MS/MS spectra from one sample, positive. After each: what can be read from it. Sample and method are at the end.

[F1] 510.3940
m/z 57.071/13 = C4H9+; 74.097/100; 81.070/10 = C6H9+; 89.060/18; 95.086/11 = C7H11+; 109.102/12 = C8H13+; 121.101/9 = C9H13+; 133.086/9; 135.117/12 = C10H15+; 263.164/13 = C16H23O3+.
Result: Best ion formula, uncertain: C33H52NO3+. Estimated probability 0.79. Elutes at 10.1 min.

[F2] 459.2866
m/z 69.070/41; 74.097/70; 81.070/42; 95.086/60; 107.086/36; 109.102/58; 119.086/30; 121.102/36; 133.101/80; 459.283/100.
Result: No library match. No formula scored well. Small ions: 133.101 C10H13+, 121.102 C9H13+, 119.086 C9H11+, 109.102 C8H13+, 107.086 C8H11+, 95.086 C7H11+, 81.070 C6H9+, 69.070 C5H9+. Elutes at 10.1 min.

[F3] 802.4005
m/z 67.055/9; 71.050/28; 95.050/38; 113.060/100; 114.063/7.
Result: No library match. No formula scored well. Small ions: 113.060 C6H9O2+, 95.050 C6H7O+. Elutes at 10.1 min.

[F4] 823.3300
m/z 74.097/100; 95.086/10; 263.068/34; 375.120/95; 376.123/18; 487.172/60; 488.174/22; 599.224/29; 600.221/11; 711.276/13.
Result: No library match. No formula scored well. Small ions: 95.086 C7H11+, 74.097 C4H12N+. Elutes at 10.1 min.

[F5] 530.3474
m/z 57.071/11 = C4H9+; 74.097/100 = C4H12N+; 75.100/4; 95.086/4 = C7H11+; 123.044/9 = C7H7O2+; 149.059/5 = C9H9O2+; 217.804/6; 263.164/47 = C16H23O3+; 264.168/10; 297.107/8.
Result: Best ion formula, uncertain: C31H48NO6+. Estimated probability 0.59. Elutes at 10.1 min.

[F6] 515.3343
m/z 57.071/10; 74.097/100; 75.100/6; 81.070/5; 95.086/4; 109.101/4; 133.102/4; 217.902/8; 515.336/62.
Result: Best ion formula, uncertain: C29H48NaO6+. This ion alone may not settle the call. Much of the strong signal is not assigned to this ion. Elutes at 10.2 min.

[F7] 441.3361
m/z 69.070/28 = C5H9+; 74.097/100; 81.070/29 = C6H9+; 90.977/60; 95.086/42 = C7H11+; 107.086/28 = C8H11+; 109.101/29 = C8H13+; 121.065/62 = C8H9O+; 121.102/24 = C9H13+; 216.996/23.
Result: Best ion formula, uncertain: C29H45O3+. Estimated probability 0.67. Elutes at 10.2 min.

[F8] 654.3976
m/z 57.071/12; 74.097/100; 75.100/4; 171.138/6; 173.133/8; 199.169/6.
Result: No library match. No formula scored well. Small ions: 173.133 C13H17+, 171.138 C10H19O2+. Elutes at 10.2 min.

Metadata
Source given for the study: environmental samples
Acquired on: Q Exactive HF
Preparation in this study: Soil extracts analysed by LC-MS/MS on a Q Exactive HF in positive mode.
This injection: method: positive mode LC-MS/MS, Q Exactive HF; material: forest soil; setting: forest
Data set: Tuebingen Forest Soil Meta-Metabolome
